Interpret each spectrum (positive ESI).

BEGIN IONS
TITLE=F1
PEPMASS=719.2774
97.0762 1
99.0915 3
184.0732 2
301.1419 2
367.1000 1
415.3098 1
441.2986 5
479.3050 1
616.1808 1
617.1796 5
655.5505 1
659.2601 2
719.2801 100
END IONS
Fragments with one fitting formula: 99.0915 C5H11N2+, 97.0762 C5H9N2+. Eluted at 291 s.

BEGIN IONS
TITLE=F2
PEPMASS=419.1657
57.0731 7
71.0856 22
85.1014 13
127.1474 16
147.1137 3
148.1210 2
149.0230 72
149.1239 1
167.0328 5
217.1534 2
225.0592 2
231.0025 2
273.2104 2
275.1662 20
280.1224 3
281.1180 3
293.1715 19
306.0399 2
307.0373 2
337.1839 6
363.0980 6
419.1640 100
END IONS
Fragments with one fitting formula: 127.1474 C9H19+, 85.1014 C6H13+, 71.0856 C5H11+. Eluted at 281 s.

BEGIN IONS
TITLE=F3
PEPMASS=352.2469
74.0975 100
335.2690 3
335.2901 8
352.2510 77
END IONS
Fragments with one fitting formula: 74.0975 C4H12N+. Ranked ion formulas (unconfirmed): C20H34NO4+ (score 0.19, explains 60%). Eluted at 297 s.

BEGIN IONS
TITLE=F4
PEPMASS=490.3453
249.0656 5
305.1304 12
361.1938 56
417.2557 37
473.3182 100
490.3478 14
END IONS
Mass differences fit NH3 to 473.3182. Best ion formula, uncertain: C29H49NO3P+. Estimated probability 0.78. Eluted at 282 s.
Structure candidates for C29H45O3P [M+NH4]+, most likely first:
  bis(2,4-ditert-butylphenyl) methyl phosphite, COP(Oc1ccc(C(C)(C)C)cc1C(C)(C)C)Oc1ccc(C(C)(C)C)cc1C(C)(C)C 30%
  CC(C)(C)c1ccc(OP(C)(=O)Oc2ccc(C(C)(C)C)cc2C(C)(C)C)c(C(C)(C)C)c1 11%
  not listed 59%

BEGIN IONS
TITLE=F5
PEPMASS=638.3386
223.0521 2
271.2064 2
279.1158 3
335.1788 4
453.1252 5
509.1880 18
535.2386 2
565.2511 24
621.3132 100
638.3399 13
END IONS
Fragment formulas: 621.3132 C33H51O7P2+, 565.2511 C29H43O7P2+, 509.1880 C25H35O7P2+. Best ion formula, uncertain: C33H54NO7P2+. Estimated probability 0.59. Eluted at 296 s.
Structure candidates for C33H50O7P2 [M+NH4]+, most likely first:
  CC(C)(C)c1ccc(OP2OCC3(CO2)COP(=O)(Oc2ccc(C(C)(C)C)cc2C(C)(C)C)OC3)c(C(C)(C)C)c1 39%
  not listed 61%

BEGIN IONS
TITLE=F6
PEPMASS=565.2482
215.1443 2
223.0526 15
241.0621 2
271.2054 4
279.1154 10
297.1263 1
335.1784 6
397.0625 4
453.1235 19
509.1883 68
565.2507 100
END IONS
Main product ions: 509.1883 C25H35O7P2+, 453.1235 C21H27O7P2+, 271.2054 C19H27O+. Best ion formula, uncertain: C29H43O7P2+. Estimated probability 0.58. Eluted at 284 s.

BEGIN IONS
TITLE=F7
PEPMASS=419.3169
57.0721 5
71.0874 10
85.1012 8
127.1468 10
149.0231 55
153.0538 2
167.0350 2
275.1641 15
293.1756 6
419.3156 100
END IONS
Likely Diisononyl phthalate, CC(C)CCCCCCOC(=O)c1ccccc1C(=O)OCCCCCCC(C)C or a close isomer (C26H42O4, [M+H]+). Estimated probability 0.76. Eluted at 297 s.
Structure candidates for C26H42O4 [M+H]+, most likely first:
  Diisononyl phthalate, CC(C)CCCCCCOC(=O)c1ccccc1C(=O)OCCCCCCC(C)C 76%
  Bis(3,5,5-trimethylhexyl) phthalate, CC(CCOC(=O)c1ccccc1C(=O)OCCC(C)CC(C)(C)C)CC(C)(C)C 8%
  not listed 16%

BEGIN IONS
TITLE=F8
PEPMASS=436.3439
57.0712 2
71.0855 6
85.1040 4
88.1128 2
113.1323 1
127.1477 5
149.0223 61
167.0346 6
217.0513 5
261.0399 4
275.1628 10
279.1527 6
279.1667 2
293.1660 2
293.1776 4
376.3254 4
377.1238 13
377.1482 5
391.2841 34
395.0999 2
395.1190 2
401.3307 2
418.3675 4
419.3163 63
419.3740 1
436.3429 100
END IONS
Mass differences fit NH3 to 419.3163, C2H7N to 391.2841. Likely Diisononyl phthalate, CC(C)CCCCCCOC(=O)c1ccccc1C(=O)OCCCCCCC(C)C or a close isomer (C26H42O4, [M+NH4]+). Estimated probability 0.75. Eluted at 302 s.
Structure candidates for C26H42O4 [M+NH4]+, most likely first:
  Diisononyl phthalate, CC(C)CCCCCCOC(=O)c1ccccc1C(=O)OCCCCCCC(C)C 75%
  Bis(3,5,5-trimethylhexyl) phthalate, CC(CCOC(=O)c1ccccc1C(=O)OCCC(C)CC(C)(C)C)CC(C)(C)C 6%
  Dinonyl phthalate, CCCCCCCCCOC(=O)c1ccccc1C(=O)OCCCCCCCCC 3%
  not listed 16%

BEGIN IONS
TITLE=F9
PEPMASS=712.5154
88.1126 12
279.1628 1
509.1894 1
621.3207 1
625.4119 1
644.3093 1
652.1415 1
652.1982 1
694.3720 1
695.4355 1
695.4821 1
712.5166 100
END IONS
Fragments with one fitting formula: 88.1126 C5H14N+. Ranked ion formulas (unconfirmed): C43H70NO7+ (score 0.12, explains 50%). Eluted at 280 s.

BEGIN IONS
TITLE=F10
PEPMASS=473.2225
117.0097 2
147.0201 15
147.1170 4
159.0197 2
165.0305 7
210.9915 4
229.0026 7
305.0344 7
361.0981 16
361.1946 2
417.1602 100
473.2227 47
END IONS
Mass differences fit C4H8 to 417.1602. Ranked ion formulas (unconfirmed): C23H39O6P2+ (score 0.19, explains 95%). Eluted at 277 s.

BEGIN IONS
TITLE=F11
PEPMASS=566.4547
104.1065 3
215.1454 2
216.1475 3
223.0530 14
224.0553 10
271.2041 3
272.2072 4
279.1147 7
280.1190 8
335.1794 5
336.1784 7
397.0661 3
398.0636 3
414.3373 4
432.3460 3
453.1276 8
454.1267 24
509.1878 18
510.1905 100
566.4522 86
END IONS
Best ion formula, uncertain: C30H65NO6P+. Eluted at 284 s.

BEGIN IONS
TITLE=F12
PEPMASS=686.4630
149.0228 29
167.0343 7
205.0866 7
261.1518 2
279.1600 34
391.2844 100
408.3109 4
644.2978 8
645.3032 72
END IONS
Best ion formula, uncertain: C40H64NO8+. This ion alone may not settle the call. Estimated probability 0.73. Eluted at 298 s.

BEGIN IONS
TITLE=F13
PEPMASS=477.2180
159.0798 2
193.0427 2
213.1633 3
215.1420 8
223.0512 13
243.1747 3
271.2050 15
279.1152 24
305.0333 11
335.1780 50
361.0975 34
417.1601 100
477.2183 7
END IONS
Ranked ion formulas (unconfirmed): C31H29N2O3+ (score 0.14, explains 90%). Eluted at 282 s.

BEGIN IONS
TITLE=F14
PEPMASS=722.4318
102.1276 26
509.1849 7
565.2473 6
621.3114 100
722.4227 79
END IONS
Fragments with one fitting formula: 102.1276 C6H16N+. Ranked ion formulas (unconfirmed): C35H64NO14+ (score 0.11, explains 100%). Eluted at 283 s.

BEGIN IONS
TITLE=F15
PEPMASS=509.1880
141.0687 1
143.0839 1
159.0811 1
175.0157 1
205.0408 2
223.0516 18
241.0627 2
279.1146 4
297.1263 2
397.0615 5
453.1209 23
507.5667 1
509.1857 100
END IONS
Likely metal adduct ion. Estimated probability 0.66. Eluted at 286 s.

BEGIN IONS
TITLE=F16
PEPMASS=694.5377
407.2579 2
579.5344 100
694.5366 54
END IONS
The ion is C37H77NO8P+. Eluted at 303 s.

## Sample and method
Organism or sample type: Mus musculus
Run details: material: plasma; strain: C57BL/6; time: 24 weeks of age; treatment: high-fat diet, diet reversed to control
Project: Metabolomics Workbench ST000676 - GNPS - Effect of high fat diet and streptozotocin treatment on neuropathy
